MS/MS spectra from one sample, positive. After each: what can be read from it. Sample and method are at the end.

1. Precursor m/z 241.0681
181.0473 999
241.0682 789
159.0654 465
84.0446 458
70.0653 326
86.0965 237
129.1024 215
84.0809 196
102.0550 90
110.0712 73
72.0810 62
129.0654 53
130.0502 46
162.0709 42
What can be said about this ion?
Neutral losses: C2H4O2 to 181.0473. Low-mass fragments fit 159.0654 C7H11O4+, 129.0654 C5H9N2O2+, 110.0712 C5H8N3+, 102.0550 C4H8NO2+, 84.0446 C4H6NO+, 70.0653 C4H8N+. Retention time: 134 s.

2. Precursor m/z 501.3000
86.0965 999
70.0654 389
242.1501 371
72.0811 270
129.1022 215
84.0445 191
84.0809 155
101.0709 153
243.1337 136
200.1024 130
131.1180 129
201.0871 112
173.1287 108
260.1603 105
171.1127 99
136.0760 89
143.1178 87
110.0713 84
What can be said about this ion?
Low-mass fragments fit 173.1287 C8H17N2O2+, 171.1127 C8H15N2O2+, 143.1178 C7H15N2O+, 136.0760 C8H10NO+, 131.1180 C6H15N2O+, 110.0713 C5H8N3+, 101.0709 C4H9N2O+, 86.0965 C5H12N+, 84.0809 C5H10N+, 84.0445 C4H6NO+, 72.0811 C4H10N+, 70.0654 C4H8N+. Retention time: 136 s.

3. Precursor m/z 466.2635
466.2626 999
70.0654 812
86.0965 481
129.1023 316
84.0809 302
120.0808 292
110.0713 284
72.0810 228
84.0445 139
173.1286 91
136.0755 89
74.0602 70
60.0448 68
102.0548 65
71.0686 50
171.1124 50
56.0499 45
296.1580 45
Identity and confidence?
Best ion formula, uncertain: C20H37N5NaO6+. Another ion of the same compound would help confirm this. Confidence 0.66. Retention time: 139 s.
Assigned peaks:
- m/z 466.2626 precursor
- m/z 296.1580 C12H23N3NaO4+
- m/z 173.1286 C8H17N2O2+
- m/z 171.1124 C8H15N2O2+
- m/z 136.0755 C8H10NO+
- m/z 120.0808 C8H10N+
- m/z 110.0713 C5H8N3+
- m/z 102.0548 C4H8NO2+
- m/z 86.0965 C5H12N+
- m/z 84.0809 C5H10N+
- m/z 84.0445 C4H6NO+
- m/z 74.0602 C3H8NO+
- m/z 72.0810 C4H10N+
- m/z 70.0654 C4H8N+
- m/z 60.0448 C2H6NO+
- m/z 56.0499 C3H6N+

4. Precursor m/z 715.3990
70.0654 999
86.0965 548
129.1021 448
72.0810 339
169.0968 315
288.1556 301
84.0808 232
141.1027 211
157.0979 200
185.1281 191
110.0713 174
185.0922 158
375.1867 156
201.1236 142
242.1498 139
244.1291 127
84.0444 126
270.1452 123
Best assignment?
Best ion formula, uncertain: C31H55N8O11+. Confidence 0.69. Retention time: 140 s.
Chance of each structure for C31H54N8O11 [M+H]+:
- 12% CC(C)CC(N)C(=O)NC(C)C(=O)NCC(=O)NC(C(=O)NC(CO)C(=O)N1CCCC1C(=O)NC(C)C(=O)NC(C(=O)O)C(C)O)C(C)C (in silico)
- 88% not listed
Assigned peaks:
- m/z 288.1556 C12H22N3O5+
- m/z 270.1452 C12H20N3O4+
- m/z 244.1291 C10H18N3O4+
- m/z 242.1498 C11H20N3O3+
- m/z 201.1236 C9H17N2O3+
- m/z 185.1281 C9H17N2O2+
- m/z 185.0922 C8H13N2O3+
- m/z 169.0968 C8H13N2O2+
- m/z 157.0979 C7H13N2O2+
- m/z 141.1027 C7H13N2O+
- m/z 110.0713 C5H8N3+
- m/z 86.0965 C5H12N+
- m/z 84.0808 C5H10N+
- m/z 84.0444 C4H6NO+
- m/z 72.0810 C4H10N+
- m/z 70.0654 C4H8N+

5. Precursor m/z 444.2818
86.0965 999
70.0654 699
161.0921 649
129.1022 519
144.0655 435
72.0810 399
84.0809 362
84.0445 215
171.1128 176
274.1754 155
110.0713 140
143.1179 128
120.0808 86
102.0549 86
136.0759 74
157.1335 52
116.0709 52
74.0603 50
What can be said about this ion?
Likely formula C20H37N5O6 ([M+H]+, ion C20H38N5O6+). Confidence 0.88. Retention time: 140 s.
Assigned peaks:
- m/z 274.1754 C12H24N3O4+
- m/z 171.1128 C8H15N2O2+
- m/z 161.0921 C6H13N2O3+
- m/z 157.1335 C8H17N2O+
- m/z 144.0655 C6H10NO3+
- m/z 143.1179 C7H15N2O+
- m/z 136.0759 C8H10NO+
- m/z 120.0808 C8H10N+
- m/z 116.0709 C5H10NO2+
- m/z 110.0713 C5H8N3+
- m/z 102.0549 C4H8NO2+
- m/z 86.0965 C5H12N+
- m/z 84.0809 C5H10N+
- m/z 84.0445 C4H6NO+
- m/z 74.0603 C3H8NO+
- m/z 72.0810 C4H10N+
- m/z 70.0654 C4H8N+

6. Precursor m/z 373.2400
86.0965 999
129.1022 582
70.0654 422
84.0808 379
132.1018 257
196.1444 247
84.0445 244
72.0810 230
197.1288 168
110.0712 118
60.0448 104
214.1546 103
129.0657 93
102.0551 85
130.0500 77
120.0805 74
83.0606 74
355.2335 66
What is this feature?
Low-mass fragments fit 132.1018 C6H14NO2+, 130.0500 C5H8NO3+, 129.0657 C5H9N2O2+, 120.0805 C8H10N+, 110.0712 C5H8N3+, 102.0551 C4H8NO2+, 86.0965 C5H12N+, 84.0808 C5H10N+, 84.0445 C4H6NO+, 83.0606 C4H7N2+, 72.0810 C4H10N+, 70.0654 C4H8N+, 60.0448 C2H6NO+. Retention time: 142 s.

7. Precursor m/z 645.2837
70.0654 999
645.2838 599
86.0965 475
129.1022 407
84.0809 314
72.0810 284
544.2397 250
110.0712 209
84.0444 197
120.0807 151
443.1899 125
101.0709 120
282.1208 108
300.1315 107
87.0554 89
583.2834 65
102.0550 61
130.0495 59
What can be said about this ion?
Likely formula C28H42N6O10 ([M+Na]+, ion C28H42N6NaO10+). Another ion of the same compound would help confirm this. Confidence 0.82. Retention time: 142 s.
Assigned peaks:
- m/z 645.2838 precursor
- m/z 583.2834 C27H40N6NaO7+ (CH2O3 lost)
- m/z 300.1315 C14H19N3NaO3+
- m/z 282.1208 C14H17N3NaO2+
- m/z 130.0495 C5H8NO3+
- m/z 120.0807 C8H10N+
- m/z 110.0712 C5H8N3+
- m/z 102.0550 C4H8NO2+
- m/z 101.0709 C4H9N2O+
- m/z 87.0554 C3H7N2O+
- m/z 86.0965 C5H12N+
- m/z 84.0809 C5H10N+
- m/z 84.0444 C4H6NO+
- m/z 72.0810 C4H10N+
- m/z 70.0654 C4H8N+

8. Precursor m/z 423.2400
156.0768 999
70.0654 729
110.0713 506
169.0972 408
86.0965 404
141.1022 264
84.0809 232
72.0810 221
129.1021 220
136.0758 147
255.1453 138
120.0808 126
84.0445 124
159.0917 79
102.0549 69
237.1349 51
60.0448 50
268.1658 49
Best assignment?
Low-mass fragments fit 169.0972 C8H13N2O2+, 159.0917 C10H11N2+, 156.0768 C6H10N3O2+, 141.1022 C7H13N2O+, 136.0758 C8H10NO+, 120.0808 C8H10N+, 110.0713 C5H8N3+, 102.0549 C4H8NO2+, 86.0965 C5H12N+, 84.0809 C5H10N+, 84.0445 C4H6NO+, 72.0810 C4H10N+, 70.0654 C4H8N+. Retention time: 143 s.

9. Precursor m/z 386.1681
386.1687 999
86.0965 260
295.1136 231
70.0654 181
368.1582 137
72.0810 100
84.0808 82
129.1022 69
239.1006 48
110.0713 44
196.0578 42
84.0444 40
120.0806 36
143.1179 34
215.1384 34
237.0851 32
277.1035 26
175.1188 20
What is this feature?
Likely formula C18H25N3O5 ([M+Na]+, ion C18H25N3NaO5+). Another ion of the same compound would help confirm this. Confidence 0.71. Retention time: 143 s.
Assigned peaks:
- m/z 386.1687 precursor
- m/z 368.1582 C18H23N3NaO4+ (H2O lost)
- m/z 295.1136 C11H18N3NaO5+•
- m/z 277.1035 C11H16N3NaO4+•
- m/z 239.1006 C9H16N2NaO4+
- m/z 237.0851 C9H14N2NaO4+
- m/z 215.1384 C10H19N2O3+
- m/z 196.0578 C7H11NNaO4+
- m/z 143.1179 C7H15N2O+
- m/z 120.0806 C8H10N+
- m/z 110.0713 C5H8N3+
- m/z 86.0965 C5H12N+
- m/z 84.0808 C5H10N+
- m/z 84.0444 C4H6NO+
- m/z 72.0810 C4H10N+
- m/z 70.0654 C4H8N+

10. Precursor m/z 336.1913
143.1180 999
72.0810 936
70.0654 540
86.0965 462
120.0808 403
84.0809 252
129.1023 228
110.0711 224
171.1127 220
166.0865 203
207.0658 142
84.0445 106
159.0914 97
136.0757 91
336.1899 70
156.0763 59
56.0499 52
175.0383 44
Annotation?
[M+H]+ of C17H25N3O4; a weak lead is Ala-Val-Phe, CC(N)C(=O)NC(C(=O)NC(Cc1ccccc1)C(=O)O)C(C)C or something close to it. Likely class: Polypeptides. Confidence 0.51. Retention time: 145 s.
Chance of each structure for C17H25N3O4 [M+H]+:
- 8% Gly-Leu-Phe, CC(C)CC(NC(=O)CN)C(=O)NC(Cc1ccccc1)C(=O)O
- 6% Ala-Val-Phe, CC(N)C(=O)NC(C(=O)NC(Cc1ccccc1)C(=O)O)C(C)C
- 4% Val-Ala-Phe, CC(NC(=O)C(N)C(C)C)C(=O)NC(Cc1ccccc1)C(=O)O
- 82% not listed
Assigned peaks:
- m/z 336.1899 precursor
- m/z 207.0658 C11H11O4+
- m/z 175.0383 C10H7O3+
- m/z 171.1127 C8H15N2O2+
- m/z 166.0865 C9H12NO2+
- m/z 159.0914 C10H11N2+
- m/z 156.0763 C6H10N3O2+
- m/z 143.1180 C7H15N2O+
- m/z 136.0757 C8H10NO+
- m/z 120.0808 C8H10N+
- m/z 110.0711 C5H8N3+
- m/z 86.0965 C5H12N+
- m/z 84.0809 C5H10N+
- m/z 84.0445 C4H6NO+
- m/z 72.0810 C4H10N+
- m/z 70.0654 C4H8N+
- m/z 56.0499 C3H6N+

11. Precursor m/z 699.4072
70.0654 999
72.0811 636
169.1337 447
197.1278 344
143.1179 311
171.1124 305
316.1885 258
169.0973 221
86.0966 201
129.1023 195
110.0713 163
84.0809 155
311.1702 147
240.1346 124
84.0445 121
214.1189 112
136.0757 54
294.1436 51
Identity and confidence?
Likely formula C18H27N3O4 ([2M+H]+, ion C36H55N6O8+). Another ion of the same compound would help confirm this. Confidence 0.79. Retention time: 145 s.
Assigned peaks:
- m/z 311.1702 C13H27O8+
- m/z 240.1346 C11H18N3O3+
- m/z 214.1189 C9H16N3O3+
- m/z 197.1278 C10H17N2O2+
- m/z 171.1124 C8H15N2O2+
- m/z 169.1337 C9H17N2O+
- m/z 169.0973 C8H13N2O2+
- m/z 143.1179 C7H15N2O+
- m/z 136.0757 C8H10NO+
- m/z 110.0713 C5H8N3+
- m/z 86.0966 C5H12N+
- m/z 84.0809 C5H10N+
- m/z 84.0445 C4H6NO+
- m/z 72.0811 C4H10N+
- m/z 70.0654 C4H8N+

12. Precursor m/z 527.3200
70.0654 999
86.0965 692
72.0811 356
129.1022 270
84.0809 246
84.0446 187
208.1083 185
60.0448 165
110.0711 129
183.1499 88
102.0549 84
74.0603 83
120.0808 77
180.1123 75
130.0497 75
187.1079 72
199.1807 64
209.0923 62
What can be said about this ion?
Likely formula C24H42N6O7 ([M+H]+, ion C24H43N6O7+). This scan alone may not settle the call. Confidence 0.72. Retention time: 146 s.
Assigned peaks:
- m/z 209.0923 C10H13N2O3+
- m/z 208.1083 C10H14N3O2+
- m/z 199.1807 C11H23N2O+
- m/z 187.1079 C8H15N2O3+
- m/z 183.1499 C10H19N2O+
- m/z 180.1123 C9H14N3O+
- m/z 130.0497 C5H8NO3+
- m/z 120.0808 C8H10N+
- m/z 110.0711 C5H8N3+
- m/z 102.0549 C4H8NO2+
- m/z 86.0965 C5H12N+
- m/z 84.0809 C5H10N+
- m/z 84.0446 C4H6NO+
- m/z 74.0603 C3H8NO+
- m/z 72.0811 C4H10N+
- m/z 70.0654 C4H8N+
- m/z 60.0448 C2H6NO+

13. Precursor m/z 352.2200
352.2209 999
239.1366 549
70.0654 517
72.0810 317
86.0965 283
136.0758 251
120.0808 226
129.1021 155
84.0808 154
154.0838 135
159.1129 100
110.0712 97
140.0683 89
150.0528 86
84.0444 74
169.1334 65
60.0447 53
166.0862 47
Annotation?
Likely formula C16H31N3O4 ([M+Na]+, ion C16H31N3NaO4+). Confidence 0.73. Retention time: 146 s.
Chance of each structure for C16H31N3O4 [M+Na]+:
- 10% Val-Val-Ile, CCC(C)C(NC(=O)C(NC(=O)C(N)C(C)C)C(C)C)C(=O)O
- 3% Val-Val-Leu, CC(C)CC(NC(=O)C(NC(=O)C(N)C(C)C)C(C)C)C(=O)O
- 87% not listed
Assigned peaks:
- m/z 352.2209 precursor
- m/z 239.1366 C10H20N2NaO3+
- m/z 169.1334 C9H17N2O+
- m/z 166.0862 C9H12NO2+
- m/z 159.1129 C7H15N2O2+
- m/z 154.0838 C6H13NNaO2+
- m/z 150.0528 C6H9NNaO2+
- m/z 140.0683 C5H11NNaO2+
- m/z 136.0758 C8H10NO+
- m/z 120.0808 C8H10N+
- m/z 110.0712 C5H8N3+
- m/z 86.0965 C5H12N+
- m/z 84.0808 C5H10N+
- m/z 84.0444 C4H6NO+
- m/z 72.0810 C4H10N+
- m/z 70.0654 C4H8N+
- m/z 60.0447 C2H6NO+

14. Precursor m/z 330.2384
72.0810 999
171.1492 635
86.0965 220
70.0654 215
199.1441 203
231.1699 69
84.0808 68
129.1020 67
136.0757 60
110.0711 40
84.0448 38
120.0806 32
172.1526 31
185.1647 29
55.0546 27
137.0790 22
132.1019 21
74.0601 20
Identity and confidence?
Likely formula C16H31N3O4 ([M+H]+, ion C16H32N3O4+). Confidence 1.00. Retention time: 146 s.
Chance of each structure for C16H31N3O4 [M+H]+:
- 11% Val-Val-Ile, CCC(C)C(NC(=O)C(NC(=O)C(N)C(C)C)C(C)C)C(=O)O
- 89% not listed
Assigned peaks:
- m/z 231.1699 C11H23N2O3+ (C5H9NO lost)
- m/z 199.1441 C10H19N2O2+
- m/z 171.1492 C9H19N2O+
- m/z 136.0757 C8H10NO+
- m/z 110.0711 C5H8N3+
- m/z 86.0965 C5H12N+
- m/z 84.0808 C5H10N+
- m/z 72.0810 C4H10N+
- m/z 70.0654 C4H8N+

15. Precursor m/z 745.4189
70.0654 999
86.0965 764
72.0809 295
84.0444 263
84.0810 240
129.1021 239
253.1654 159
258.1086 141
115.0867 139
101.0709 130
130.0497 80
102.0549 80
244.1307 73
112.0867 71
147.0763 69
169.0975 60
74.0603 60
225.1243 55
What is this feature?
Best ion formula, uncertain: C31H57N10O11+. Confidence 0.57. Retention time: 147 s.
Assigned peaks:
- m/z 258.1086 C10H16N3O5+
- m/z 244.1307 C11H14N7+
- m/z 225.1243 C11H17N2O3+
- m/z 169.0975 C8H13N2O2+
- m/z 147.0763 C5H11N2O3+
- m/z 130.0497 C5H8NO3+
- m/z 115.0867 C5H11N2O+
- m/z 112.0867 C5H10N3+
- m/z 102.0549 C4H8NO2+
- m/z 101.0709 C4H9N2O+
- m/z 86.0965 C5H12N+
- m/z 84.0810 C5H10N+
- m/z 84.0444 C4H6NO+
- m/z 74.0603 C3H8NO+
- m/z 72.0809 C4H10N+
- m/z 70.0654 C4H8N+

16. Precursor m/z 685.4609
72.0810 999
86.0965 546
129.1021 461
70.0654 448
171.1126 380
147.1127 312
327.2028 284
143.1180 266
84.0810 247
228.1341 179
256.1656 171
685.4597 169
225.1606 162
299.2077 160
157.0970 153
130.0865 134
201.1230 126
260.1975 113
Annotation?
Likely formula C32H60N8O8 ([M+H]+, ion C32H61N8O8+). Confidence 0.82. Retention time: 147 s.
Assigned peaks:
- m/z 685.4597 precursor
- m/z 327.2028 C15H27N4O4+
- m/z 299.2077 C14H27N4O3+
- m/z 260.1975 C12H26N3O3+
- m/z 256.1656 C12H22N3O3+
- m/z 228.1341 C10H18N3O3+
- m/z 225.1606 C12H21N2O2+
- m/z 201.1230 C9H17N2O3+
- m/z 171.1126 C8H15N2O2+
- m/z 157.0970 C7H13N2O2+
- m/z 147.1127 C6H15N2O2+
- m/z 143.1180 C7H15N2O+
- m/z 130.0865 C6H12NO2+
- m/z 86.0965 C5H12N+
- m/z 84.0810 C5H10N+
- m/z 72.0810 C4H10N+
- m/z 70.0654 C4H8N+

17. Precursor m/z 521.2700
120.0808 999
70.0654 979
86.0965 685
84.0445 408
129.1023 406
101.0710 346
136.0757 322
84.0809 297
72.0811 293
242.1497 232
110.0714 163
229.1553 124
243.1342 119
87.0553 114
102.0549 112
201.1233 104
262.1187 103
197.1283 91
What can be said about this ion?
Low-mass fragments fit 136.0757 C8H10NO+, 120.0808 C8H10N+, 110.0714 C5H8N3+, 102.0549 C4H8NO2+, 101.0710 C4H9N2O+, 87.0553 C3H7N2O+, 86.0965 C5H12N+, 84.0809 C5H10N+, 84.0445 C4H6NO+, 72.0811 C4H10N+, 70.0654 C4H8N+. Retention time: 148 s.

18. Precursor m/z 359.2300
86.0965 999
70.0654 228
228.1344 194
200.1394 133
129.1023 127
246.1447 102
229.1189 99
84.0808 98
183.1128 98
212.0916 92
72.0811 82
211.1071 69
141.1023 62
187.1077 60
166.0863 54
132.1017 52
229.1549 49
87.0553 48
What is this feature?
[M+H]+ of C16H30N4O5; a weak lead is Leu-Asn-Ile, CCC(C)C(NC(=O)C(CC(N)=O)NC(=O)C(N)CC(C)C)C(=O)O or something close to it. Confidence 0.52. Retention time: 152 s.
Chance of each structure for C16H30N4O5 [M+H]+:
- 17% Leu-Asn-Ile, CCC(C)C(NC(=O)C(CC(N)=O)NC(=O)C(N)CC(C)C)C(=O)O
- 12% Ile-Asn-Ile, CCC(C)C(N)C(=O)NC(CC(N)=O)C(=O)NC(C(=O)O)C(C)CC
- 7% Ile-Asn-Leu, CCC(C)C(N)C(=O)NC(CC(N)=O)C(=O)NC(CC(C)C)C(=O)O
- 6% Leu-Asn-Leu, CC(C)CC(N)C(=O)NC(CC(N)=O)C(=O)NC(CC(C)C)C(=O)O
- 58% not listed
Assigned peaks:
- m/z 246.1447 C10H20N3O4+
- m/z 229.1549 C11H21N2O3+
- m/z 229.1189 C10H17N2O4+
- m/z 228.1344 C10H18N3O3+
- m/z 212.0916 C10H14NO4+
- m/z 211.1071 C10H15N2O3+
- m/z 200.1394 C9H18N3O2+
- m/z 187.1077 C8H15N2O3+
- m/z 183.1128 C9H15N2O2+
- m/z 166.0863 C9H12NO2+
- m/z 141.1023 C7H13N2O+
- m/z 132.1017 C6H14NO2+
- m/z 87.0553 C3H7N2O+
- m/z 86.0965 C5H12N+
- m/z 84.0808 C5H10N+
- m/z 72.0811 C4H10N+
- m/z 70.0654 C4H8N+

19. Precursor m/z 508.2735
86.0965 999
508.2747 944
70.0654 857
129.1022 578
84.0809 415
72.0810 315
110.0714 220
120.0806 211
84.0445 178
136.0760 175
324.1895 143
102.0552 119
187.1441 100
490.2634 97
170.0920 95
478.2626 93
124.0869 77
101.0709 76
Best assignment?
Best ion formula, uncertain: C22H39N5NaO7+. Another ion of the same compound would help confirm this. Confidence 0.57. Retention time: 152 s.
Assigned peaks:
- m/z 508.2747 precursor
- m/z 490.2634 C22H37N5NaO6+ (H2O lost)
- m/z 478.2626 C21H37N5NaO6+ (CH2O lost)
- m/z 324.1895 C14H27N3NaO4+
- m/z 187.1441 C9H19N2O2+
- m/z 170.0920 C7H12N3O2+
- m/z 136.0760 C8H10NO+
- m/z 124.0869 C6H10N3+
- m/z 120.0806 C8H10N+
- m/z 110.0714 C5H8N3+
- m/z 102.0552 C4H8NO2+
- m/z 101.0709 C4H9N2O+
- m/z 86.0965 C5H12N+
- m/z 84.0809 C5H10N+
- m/z 84.0445 C4H6NO+
- m/z 72.0810 C4H10N+
- m/z 70.0654 C4H8N+

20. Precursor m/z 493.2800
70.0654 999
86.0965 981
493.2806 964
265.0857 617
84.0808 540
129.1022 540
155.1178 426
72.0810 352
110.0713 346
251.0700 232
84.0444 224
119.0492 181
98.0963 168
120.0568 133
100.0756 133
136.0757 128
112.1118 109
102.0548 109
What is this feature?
Best ion formula, uncertain: C28H37N4O4+. Confidence 0.50. Retention time: 154 s.
Chance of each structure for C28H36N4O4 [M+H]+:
- 21% O=C1C2c3cc(ccc3OC2c2ccc(O)cc2)C2CC(O)=NCCCN1CCCCNCCCN2
- 79% not listed
Assigned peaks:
- m/z 493.2806 precursor
- m/z 265.0857 C17H13O3+
- m/z 251.0700 C16H11O3+
- m/z 155.1178 C8H15N2O+
- m/z 136.0757 C8H10NO+
- m/z 120.0568 C8H8O+•
- m/z 119.0492 C8H7O+
- m/z 112.1118 C7H14N+
- m/z 110.0713 C5H8N3+
- m/z 102.0548 C4H8NO2+
- m/z 100.0756 C5H10NO+
- m/z 98.0963 C6H12N+
- m/z 86.0965 C5H12N+
- m/z 84.0808 C5H10N+
- m/z 84.0444 C4H6NO+
- m/z 72.0810 C4H10N+
- m/z 70.0654 C4H8N+

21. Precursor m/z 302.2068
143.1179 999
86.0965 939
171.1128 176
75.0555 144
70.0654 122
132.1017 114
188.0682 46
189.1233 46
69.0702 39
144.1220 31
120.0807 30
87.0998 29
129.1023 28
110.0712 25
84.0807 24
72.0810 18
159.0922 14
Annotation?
[M+H]+ of C14H27N3O4; a weak lead is Gly-Leu-Ile, CCC(C)C(NC(=O)C(CC(C)C)NC(=O)CN)C(=O)O or something close to it. Confidence 0.50. Retention time: 155 s.
Chance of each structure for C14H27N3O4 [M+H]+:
- 17% Gly-Ile-Ile, CCC(C)C(NC(=O)C(NC(=O)CN)C(C)CC)C(=O)O
- 5% Gly-Leu-Ile, CCC(C)C(NC(=O)C(CC(C)C)NC(=O)CN)C(=O)O
- 4% Gly-Ile-Leu, CCC(C)C(NC(=O)CN)C(=O)NC(CC(C)C)C(=O)O
- 74% not listed
Assigned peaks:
- m/z 189.1233 C8H17N2O3+
- m/z 171.1128 C8H15N2O2+
- m/z 143.1179 C7H15N2O+
- m/z 132.1017 C6H14NO2+
- m/z 86.0965 C5H12N+
- m/z 75.0555 C2H7N2O+
- m/z 70.0654 C4H8N+

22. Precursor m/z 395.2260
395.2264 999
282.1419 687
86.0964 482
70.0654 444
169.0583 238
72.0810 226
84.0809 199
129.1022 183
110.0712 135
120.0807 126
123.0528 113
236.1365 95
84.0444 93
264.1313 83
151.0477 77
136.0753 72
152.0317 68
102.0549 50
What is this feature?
Best ion formula, uncertain: C17H32N4NaO5+. Confidence 0.69. Retention time: 156 s.
Assigned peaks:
- m/z 395.2264 precursor
- m/z 282.1419 C11H21N3NaO4+
- m/z 264.1313 C11H19N3NaO3+
- m/z 236.1365 C10H19N3NaO2+
- m/z 169.0583 C5H10N2NaO3+
- m/z 152.0317 C5H7NNaO3+
- m/z 151.0477 C5H8N2NaO2+
- m/z 136.0753 C8H10NO+
- m/z 123.0528 C4H8N2NaO+
- m/z 120.0807 C8H10N+
- m/z 110.0712 C5H8N3+
- m/z 102.0549 C4H8NO2+
- m/z 86.0964 C5H12N+
- m/z 84.0809 C5H10N+
- m/z 84.0444 C4H6NO+
- m/z 72.0810 C4H10N+
- m/z 70.0654 C4H8N+

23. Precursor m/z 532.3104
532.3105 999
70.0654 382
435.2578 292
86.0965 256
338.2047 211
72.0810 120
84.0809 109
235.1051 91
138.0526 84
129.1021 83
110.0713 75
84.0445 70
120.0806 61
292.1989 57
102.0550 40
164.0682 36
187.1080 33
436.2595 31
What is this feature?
Likely formula C25H43N5O6 ([M+Na]+, ion C25H43N5NaO6+). Confidence 0.71. Retention time: 158 s.
Assigned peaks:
- m/z 532.3105 precursor
- m/z 435.2578 C20H36N4NaO5+ (C5H7NO lost)
- m/z 338.2047 C15H29N3NaO4+
- m/z 235.1051 C10H16N2NaO3+
- m/z 187.1080 C8H15N2O3+
- m/z 164.0682 C7H11NNaO2+
- m/z 138.0526 C5H9NNaO2+
- m/z 120.0806 C8H10N+
- m/z 110.0713 C5H8N3+
- m/z 102.0550 C4H8NO2+
- m/z 86.0965 C5H12N+
- m/z 84.0809 C5H10N+
- m/z 84.0445 C4H6NO+
- m/z 72.0810 C4H10N+
- m/z 70.0654 C4H8N+

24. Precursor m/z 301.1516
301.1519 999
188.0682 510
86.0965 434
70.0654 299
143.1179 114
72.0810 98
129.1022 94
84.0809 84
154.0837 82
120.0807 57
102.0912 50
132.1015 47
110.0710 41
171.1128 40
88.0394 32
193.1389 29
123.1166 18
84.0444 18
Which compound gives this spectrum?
Likely formula C15H22N2O3 ([M+Na]+, ion C15H22N2NaO3+). Likely class: Carboxylic acids and derivatives. Confidence 0.81. Retention time: 159 s.
Chance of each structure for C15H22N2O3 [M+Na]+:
- 6% H-Leu-Phe-OH, CC(C)CC(N)C(=O)NC(Cc1ccccc1)C(=O)O
- 5% H-Ile-Phe, CCC(C)C(N)C(=O)NC(Cc1ccccc1)C(=O)O
- 5% Phenylalanylisoleucine, CCC(C)C(NC(=O)C(N)Cc1ccccc1)C(=O)O
- 3% H-Phe-Leu-OH, CC(C)CC(NC(=O)C(N)Cc1ccccc1)C(=O)O
- 81% not listed
Assigned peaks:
- m/z 301.1519 precursor
- m/z 188.0682 C9H11NNaO2+
- m/z 171.1128 C8H15N2O2+
- m/z 154.0837 C6H13NNaO2+
- m/z 143.1179 C7H15N2O+
- m/z 132.1015 C6H14NO2+
- m/z 120.0807 C8H10N+
- m/z 102.0912 C5H12NO+
- m/z 88.0394 C3H6NO2+
- m/z 86.0965 C5H12N+
- m/z 84.0809 C5H10N+
- m/z 72.0810 C4H10N+
- m/z 70.0654 C4H8N+

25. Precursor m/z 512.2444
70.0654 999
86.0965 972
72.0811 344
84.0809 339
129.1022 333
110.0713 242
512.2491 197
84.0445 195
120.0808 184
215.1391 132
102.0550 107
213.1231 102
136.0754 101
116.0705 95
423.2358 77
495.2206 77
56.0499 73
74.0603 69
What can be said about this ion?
Candidate ion formulas, none certain: C20H38N3O12+ (score 0.77, explains 94%). Under C20H38N3O12+: fragments: 215.1391 C10H19N2O3+, 213.1231 C10H17N2O3+, 136.0754 C8H10NO+, 120.0808 C8H10N+, 116.0705 C5H10NO2+, 110.0713 C5H8N3+, 102.0550 C4H8NO2+, 86.0965 C5H12N+, 84.0809 C5H10N+, 84.0445 C4H6NO+, 74.0603 C3H8NO+, 72.0811 C4H10N+, 70.0654 C4H8N+, 56.0499 C3H6N+. Retention time: 166 s.

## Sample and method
Sample origin: Mus musculus
MS platform: Q Exactive
Extract: methanol-water (1:1)
Method: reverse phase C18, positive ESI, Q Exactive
Material: stomach
Project: ABX 3D Mouse Plates 1-16
Repository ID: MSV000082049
